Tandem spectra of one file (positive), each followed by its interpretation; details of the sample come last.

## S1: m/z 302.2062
143.118 100 C7H15N2O+
86.096 74 C5H12N+
239.000 55
256.190 45
257.010 31
171.113 21 C8H15N2O2+
238.180 18
256.002 16
208.989 15
280.026 13
75.055 12 C2H7N2O+
132.101 11 C6H14NO2+
220.989 11
162.055 10 C9H8NO2+
244.005 8
257.194 8
123.044 8 C7H7O2+
286.143 8
262.016 8
195.010 7
178.979 7
274.013 7
84.081 7 C5H10N+
144.121 6
70.065 6 C4H8N+
255.112 6
121.065 5 C8H9O+
166.979 5
Interpretation: C14H28N3O4+; most likely C14H27N3O4 as [M+H]+. No structure assigned. Estimated probability 0.76. Elutes at 2.2 min.
Structure candidates for C14H27N3O4 [M+H]+, most likely first: Gly-Ile-Ile, CCC(C)C(NC(=O)C(NC(=O)CN)C(C)CC)C(=O)O: 22% | Gly-Leu-Ile, CCC(C)C(NC(=O)C(CC(C)C)NC(=O)CN)C(=O)O: 8% | Gly-Ile-Leu, CCC(C)C(NC(=O)CN)C(=O)NC(CC(C)C)C(=O)O: 7% | Ala-Val-Ile, CCC(C)C(NC(=O)C(NC(=O)C(C)N)C(C)C)C(=O)O: 6% | other: 57%

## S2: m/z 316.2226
86.096 100 C5H12N+
157.134 96 C8H17N2O+
149.060 77 C9H9O2+
225.076 41
185.128 28 C9H17N2O2+
201.123 23 C9H17N2O3+
84.081 18 C5H10N+
179.071 17
188.070 13
130.086 12 C6H12NO2+
158.136 11
132.102 10 C6H14NO2+
150.063 10
70.065 9 C4H8N+
251.091 9
226.080 9
130.065 9 C9H8N+
72.081 8 C4H10N+
105.034 8 C7H5O+
137.060 8 C8H9O2+
209.081 7
165.091 5 C10H13O2+
155.118 4 C8H15N2O+
81.070 4 C6H9+
107.086 4 C8H11+
165.054 4
147.080 4
151.076 4
Interpretation: C15H30N3O4+; most likely C15H29N3O4 as [M+H]+. No structure assigned. Estimated probability 0.88. Elutes at 2.3 min.
Structure candidates for C15H29N3O4 [M+H]+, most likely first: Ala-Leu-Leu, CC(C)CC(NC(=O)C(CC(C)C)NC(=O)C(C)N)C(=O)O: 12% | Ala-Leu-Ile, CCC(C)C(NC(=O)C(CC(C)C)NC(=O)C(C)N)C(=O)O: 5% | Ala-Ile-Ile, CCC(C)C(NC(=O)C(NC(=O)C(C)N)C(C)CC)C(=O)O: 4% | Ala-Ile-Leu, CCC(C)C(NC(=O)C(C)N)C(=O)NC(CC(C)C)C(=O)O: 4% | other: 75%

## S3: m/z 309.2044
177.055 100
147.044 24 C9H7O2+
145.029 23 C9H5O2+
81.070 23 C6H9+
309.202 18 precursor
93.070 13 C7H9+
95.086 12 C7H11+
79.054 11 C6H7+
69.070 11 C5H9+
133.101 10 C10H13+
107.085 10 C8H11+
119.085 10 C9H11+
135.116 10 C10H15+
291.194 9 C18H27O3+
178.057 9
67.055 9 C5H7+
105.070 9 C8H9+
97.065 8 C6H9O+
145.101 8 C11H13+
247.205 8 C17H27O+
86.096 8
83.086 8 C6H11+
109.101 7 C8H13+
70.065 7
125.096 7 C8H13O+
84.081 7
121.101 6
107.049 6 C7H7O+
Interpretation: Tentative composition C18H29O4+. Estimated probability 0.54. Elutes at 2.3 min.

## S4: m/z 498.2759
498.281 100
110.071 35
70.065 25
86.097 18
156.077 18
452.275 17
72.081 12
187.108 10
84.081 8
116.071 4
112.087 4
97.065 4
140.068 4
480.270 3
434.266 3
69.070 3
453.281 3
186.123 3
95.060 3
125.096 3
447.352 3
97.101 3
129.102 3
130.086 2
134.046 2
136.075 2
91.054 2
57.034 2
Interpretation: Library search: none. Formula: undetermined. Low-mass fragments fit 116.071 C5H10NO2+, 97.101 C7H13+, 97.065 C6H9O+, 95.060 C5H7N2+, 91.054 C7H7+, 86.097 C5H12N+, 84.081 C5H10N+, 72.081 C4H10N+, 70.065 C4H8N+, 69.070 C5H9+, 57.034 C3H5O+. Often a marker: 86.097 (leucine or isoleucine immonium), 84.081 (lysine or pipecolate immonium), 70.065 (proline immonium); isomers are possible. Elutes at 2.3 min.

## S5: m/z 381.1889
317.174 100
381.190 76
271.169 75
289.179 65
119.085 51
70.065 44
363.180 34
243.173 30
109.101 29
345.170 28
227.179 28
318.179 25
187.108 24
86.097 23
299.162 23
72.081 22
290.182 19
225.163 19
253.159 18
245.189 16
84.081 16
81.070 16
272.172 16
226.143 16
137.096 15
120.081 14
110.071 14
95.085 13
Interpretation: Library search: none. Formula: undetermined. Losses from the precursor: 2 H2O to 345.170, CH2O2 + H2O to 317.174. Low-mass fragments fit 120.081 C8H10N+, 119.085 C9H11+, 110.071 C5H8N3+, 109.101 C8H13+, 95.085 C7H11+, 86.097 C5H12N+, 84.081 C5H10N+, 81.070 C6H9+, 72.081 C4H10N+, 70.065 C4H8N+. Often a marker: 86.097 (leucine or isoleucine immonium), 84.081 (lysine or pipecolate immonium), 70.065 (proline immonium); isomers are possible. Elutes at 2.2 min.

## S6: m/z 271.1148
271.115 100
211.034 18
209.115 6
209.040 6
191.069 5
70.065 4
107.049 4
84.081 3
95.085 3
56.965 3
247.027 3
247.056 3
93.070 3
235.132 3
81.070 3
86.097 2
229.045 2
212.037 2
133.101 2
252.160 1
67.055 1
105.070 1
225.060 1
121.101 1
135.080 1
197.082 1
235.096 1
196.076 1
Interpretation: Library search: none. Formula: undetermined. Low-mass fragments fit 133.101 C10H13+, 107.049 C7H7O+, 105.070 C8H9+, 95.085 C7H11+, 93.070 C7H9+, 84.081 C5H10N+, 81.070 C6H9+, 70.065 C4H8N+, 67.055 C5H7+. Often a marker: 84.081 (lysine or pipecolate immonium), 70.065 (proline immonium); isomers are possible. Elutes at 2.2 min.

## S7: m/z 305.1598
70.065 100 C4H8N+
112.087 55 C5H10N3+
305.161 12 precursor
71.069 4
Interpretation: Tentative composition C15H21N4O3+. Estimated probability 0.54. Elutes at 2.3 min.
Structure candidates for C15H20N4O3 [M+H]+, most likely first: COc1cc(C=CC(=O)NC2CCCN2C(=N)N)ccc1O (in silico): 13% | other: 87%

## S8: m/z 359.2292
86.096 100 C5H12N+
201.123 28 C9H17N2O3+
70.065 22 C4H8N+
200.139 16 C9H18N3O2+
213.123 11 C10H17N2O3+
116.070 8 C5H10NO2+
183.113 7 C9H15N2O2+
229.118 7 C10H17N2O4+
217.133 7 C13H17N2O+
228.134 6 C10H18N3O3+
120.081 6 C8H10N+
245.128 6 C14H17N2O2+
132.102 5 C6H14NO2+
84.081 5 C5H10N+
87.100 4
128.070 4
174.075 4
156.102 3
295.200 3
Interpretation: Tentatively Asn-Leu-Ile, CCC(C)C(NC(=O)C(CC(C)C)NC(=O)C(N)CC(N)=O)C(=O)O or a related isomer (C16H30N4O5, [M+H]+). Class: Polypeptides. Estimated probability 0.52. Elutes at 2.3 min.

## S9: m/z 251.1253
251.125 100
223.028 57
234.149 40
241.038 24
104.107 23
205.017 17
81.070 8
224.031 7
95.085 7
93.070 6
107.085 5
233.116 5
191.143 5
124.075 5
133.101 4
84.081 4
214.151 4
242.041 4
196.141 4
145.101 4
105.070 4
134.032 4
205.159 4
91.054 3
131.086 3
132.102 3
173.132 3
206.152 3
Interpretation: Tentative composition C12H20NaO4+. A better scan would help confirm this. Some main peaks are unassigned, so the spectrum may be mixed. Elutes at 2.3 min.

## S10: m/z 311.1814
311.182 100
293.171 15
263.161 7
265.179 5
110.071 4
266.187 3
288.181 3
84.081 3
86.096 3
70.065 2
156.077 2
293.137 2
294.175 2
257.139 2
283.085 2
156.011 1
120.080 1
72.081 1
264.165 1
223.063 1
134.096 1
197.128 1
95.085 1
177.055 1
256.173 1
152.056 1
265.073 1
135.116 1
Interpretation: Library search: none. Formula: undetermined. Losses from the precursor: H2O to 293.171. Low-mass fragments fit 95.085 C7H11+, 86.096 C5H12N+, 84.081 C5H10N+, 72.081 C4H10N+, 70.065 C4H8N+. Often a marker: 86.096 (leucine or isoleucine immonium), 84.081 (lysine or pipecolate immonium), 70.065 (proline immonium); isomers are possible. Elutes at 2.2 min.

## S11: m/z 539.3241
539.322 100 precursor
129.138 87 C7H17N2+
191.070 78 C11H11O3+
147.044 63 C9H7O2+
112.112 54 C7H14N+
248.127 37 C14H18NO3+
319.202 29 C18H27N2O3+
269.127 24 C16H17N2O2+
70.065 21 C4H8N+
247.144 19 C14H19N2O2+
98.096 18 C6H12N+
204.102 18 C12H14NO2+
72.081 17 C4H10N+
84.081 17 C5H10N+
155.118 16 C8H15N2O+
116.070 15 C5H10NO2+
86.096 14 C5H12N+
393.287 12 C21H37N4O3+
275.175 12 C16H23N2O2+
375.239 11 C20H31N4O3+
151.075 11 C9H11O2+
360.227 10 C20H30N3O3+
214.191 9 C11H24N3O+
192.073 7
320.203 4
136.076 4 C8H10NO+
110.071 4 C5H8N3+
396.191 4 C22H26N3O4+
Interpretation: C30H43N4O5+; most likely C30H42N4O5 as [M+H]+. No structure assigned. Estimated probability 0.81. Elutes at 2.2 min.
Structure candidates for C30H42N4O5 [M+H]+, most likely first: COc1ccc(C=CC(=O)N2CCCCNCCCNC(c3ccc(O)cc3)CC(=O)NCCC2)cc1OC (in silico): 11% | other: 89%

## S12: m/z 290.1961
150.091 100 C9H12NO+
230.175 96 C12H24NO3+
60.045 89 C2H6NO+
84.081 84 C5H10N+
290.196 69 precursor
271.091 64
147.116 63 C11H15+
209.039 62
81.070 52 C6H9+
229.998 50
133.101 47 C10H13+
95.085 46 C7H11+
107.085 45 C8H11+
249.108 43
145.101 43 C11H13+
67.055 42 C5H7+
135.080 41 C9H11O+
70.065 38 C4H8N+
93.070 37 C7H9+
99.044 36 C5H7O2+
230.993 34
86.096 24 C5H12N+
109.064 24 C7H9O+
69.070 23 C5H9+
72.081 22 C4H10N+
119.085 22 C9H11+
131.085 21 C10H11+
105.070 21 C8H9+
Interpretation: Tentative composition C14H28NO5+. Another ion of the same compound would help confirm this. Estimated probability 0.84. Elutes at 2.2 min.

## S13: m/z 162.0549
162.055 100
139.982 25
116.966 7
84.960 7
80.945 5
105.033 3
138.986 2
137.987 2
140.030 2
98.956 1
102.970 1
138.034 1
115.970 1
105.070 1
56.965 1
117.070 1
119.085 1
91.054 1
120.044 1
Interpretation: The ion is C9H8NO2+. A better scan would help confirm this. Elutes at 2.3 min.

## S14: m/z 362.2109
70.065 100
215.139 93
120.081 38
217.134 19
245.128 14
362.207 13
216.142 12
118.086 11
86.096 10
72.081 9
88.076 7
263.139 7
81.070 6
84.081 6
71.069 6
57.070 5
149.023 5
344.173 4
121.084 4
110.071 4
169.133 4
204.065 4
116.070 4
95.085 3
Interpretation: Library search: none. Formula: undetermined. Low-mass fragments fit 120.081 C8H10N+, 118.086 C5H12NO2+, 88.076 C4H10NO+, 86.096 C5H12N+, 84.081 C5H10N+, 81.070 C6H9+, 72.081 C4H10N+, 70.065 C4H8N+. Often a marker: 120.081 (phenylalanine immonium), 70.065 (proline immonium); isomers are possible. Elutes at 2.3 min.

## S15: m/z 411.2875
393.275 100 C22H37N2O4+
72.081 84 C4H10N+
375.265 51 C22H35N2O3+
411.285 48 precursor
70.065 44 C4H8N+
95.049 24 C6H7O+
84.081 20 C5H10N+
86.096 19 C5H12N+
394.277 19
358.238 19 C22H32NO3+
269.153 17
223.027 15
81.070 15 C6H9+
119.085 14 C9H11+
335.232 13 C19H31N2O3+
317.221 13 C19H29N2O2+
109.065 13 C7H9O+
135.117 13 C10H15+
357.253 13 C22H33N2O2+
95.086 12 C7H11+
229.122 12
147.080 12 C10H11O+
107.085 11 C8H11+
175.075 11 C11H11O2+
340.226 11 C22H30NO2+
93.070 7 C7H9+
133.101 7 C10H13+
110.071 7
Interpretation: C22H39N2O5+; most likely C22H38N2O5 as [M+H]+. No structure assigned. Estimated probability 0.89. Elutes at 2.3 min.

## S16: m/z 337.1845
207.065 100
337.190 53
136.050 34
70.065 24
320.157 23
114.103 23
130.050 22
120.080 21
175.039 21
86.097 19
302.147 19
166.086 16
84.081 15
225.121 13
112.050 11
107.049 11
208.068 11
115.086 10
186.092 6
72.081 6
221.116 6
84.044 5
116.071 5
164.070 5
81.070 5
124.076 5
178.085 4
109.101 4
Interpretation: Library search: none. Candidate ion formulas, none certain: C14H26N4NaO4+ 0.39. Losses from the precursor: H2O + NH3 to 302.147. Low-mass fragments fit 130.050 C5H8NO3+, 120.080 C8H10N+, 115.086 C5H11N2O+, 112.050 C4H6N3O+, 107.049 C7H7O+, 86.097 C5H12N+, 84.081 C5H10N+, 84.044 C4H6NO+, 72.081 C4H10N+, 70.065 C4H8N+. Often a marker: 120.080 (phenylalanine immonium), 86.097 (leucine or isoleucine immonium), 70.065 (proline immonium); isomers are possible. Elutes at 2.2 min.

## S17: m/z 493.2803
493.280 100 precursor
265.086 58 C17H13O3+
155.118 40 C8H15N2O+
251.070 23 C16H11O3+
98.096 19 C6H12N+
119.049 19 C8H7O+
229.202 18 C11H25N4O+
100.076 13 C5H10NO+
112.112 12 C7H14N+
120.057 12 C8H8O+•
266.089 11
129.139 11 C7H17N2+
84.081 10 C5H10N+
214.191 9 C11H24N3O+
464.253 9 C27H34N3O4+
70.065 9 C4H8N+
322.143 7 C20H20NO3+
450.241 7 C26H32N3O4+
212.176 6 C11H22N3O+
72.081 6 C4H10N+
86.096 5 C5H12N+
476.253 5 C28H34N3O4+
348.159 4 C22H22NO3+
169.133 4 C9H17N2O+
252.073 4
253.085 4 C16H13O3+
269.080 4 C16H13O4+
419.197 4 C25H27N2O4+
Interpretation: Tentatively O=C1C2c3cc(ccc3OC2c2ccc(O)cc2)C2CC(O)=NCCCN1CCCCNCCCN2 or a related isomer (C28H36N4O4, [M+H]+). Class: 2-arylbenzofuran flavonoids. Estimated probability 0.51. Elutes at 2.2 min.
Structure candidates for C28H36N4O4 [M+H]+, most likely first: O=C1C2c3cc(ccc3OC2c2ccc(O)cc2)C2CC(O)=NCCCN1CCCCNCCCN2: 35% | O=C1CC2NCCCNCCCCN(CCCN1)C(=O)C=Cc1ccc(O)c(c1)Oc1ccc2cc1: 12% | O=C1CC2NCCCNCCCCN(CCCN1)C(=O)C1c3c(cccc32)OC1c1ccc(O)cc1: 11% | O=C1CC2NCCCCNCCCN(CCCN1)C(=O)C1c3cc2ccc3OC1c1ccc(O)cc1: 6% | other: 36%

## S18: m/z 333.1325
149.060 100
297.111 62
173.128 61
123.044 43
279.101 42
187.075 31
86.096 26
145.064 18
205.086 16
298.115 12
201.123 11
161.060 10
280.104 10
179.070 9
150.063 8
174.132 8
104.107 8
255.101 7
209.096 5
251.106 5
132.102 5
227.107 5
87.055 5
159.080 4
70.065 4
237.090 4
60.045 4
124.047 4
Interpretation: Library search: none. Formula: undetermined. Losses from the precursor: 2 H2O to 297.111, 3 H2O to 279.101, C6H10O4 to 187.075. Low-mass fragments fit 104.107 C5H14NO+, 86.096 C5H12N+. Often a marker: 86.096 (leucine or isoleucine immonium); isomers are possible. Elutes at 2.2 min.

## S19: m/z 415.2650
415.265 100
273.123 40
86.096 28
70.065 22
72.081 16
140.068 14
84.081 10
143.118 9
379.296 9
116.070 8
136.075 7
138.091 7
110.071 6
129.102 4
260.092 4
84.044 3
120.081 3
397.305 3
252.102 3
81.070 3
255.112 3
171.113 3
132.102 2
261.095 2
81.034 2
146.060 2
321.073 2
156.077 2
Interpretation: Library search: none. Formula: undetermined. Low-mass fragments fit 120.081 C8H10N+, 116.070 C5H10NO2+, 86.096 C5H12N+, 84.081 C5H10N+, 84.044 C4H6NO+, 81.070 C6H9+, 81.034 C5H5O+, 72.081 C4H10N+, 70.065 C4H8N+. Often a marker: 86.096 (leucine or isoleucine immonium), 84.081 (lysine or pipecolate immonium), 70.065 (proline immonium); isomers are possible. Elutes at 2.3 min.

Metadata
Source: Mus musculus
Mass spectrometer: Q Exactive
Study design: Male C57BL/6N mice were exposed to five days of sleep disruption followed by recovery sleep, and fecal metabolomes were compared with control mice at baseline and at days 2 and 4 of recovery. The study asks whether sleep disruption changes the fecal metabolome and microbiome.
Strain: C57BL/6N
Method: C18 UHPLC, Q Exactive, positive mode
Material: feces
Data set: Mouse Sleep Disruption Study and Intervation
